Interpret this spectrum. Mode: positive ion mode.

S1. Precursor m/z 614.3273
* 56.050   78
* 67.055   12
* 69.070   36
* 71.050   13
* 81.070   70 = C6H9+
* 82.026   13
* 85.065   43 = C5H9O+
* 89.060   14
* 93.070   23
* 95.086   48 = C7H11+
* 97.065   10
* 97.101   27
* 104.071   999
* 104.962   35
* 111.117   25
* 121.101   67 = C9H13+
* 133.086   13
* 139.111   129 = C9H15O+
* 147.116   48 = C11H15+
* 157.122   31
* 165.127   38
* 183.137   28
* 213.148   74 = C12H21O3+
* 257.175   32
* 262.213   13
* 275.234   13
* 280.224   103
* 339.196   51
* 356.221   104
* 374.232   96
* 395.278   13
* 398.232   79
* 413.288   500 = C23H41O6+
* 516.472   69
* 578.417   11
* 596.431   56
Assignment: Ion formula probably C27H53NO12P+. The call may need more than this one scan. (p = 0.55). RT 1309 s.

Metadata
Organism: Loktanella acticola
Mass spectrometer: Q Exactive Plus
Preparation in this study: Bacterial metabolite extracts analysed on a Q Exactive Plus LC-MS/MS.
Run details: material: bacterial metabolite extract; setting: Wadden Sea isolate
Project: microbeMASST submission MPI Bremen
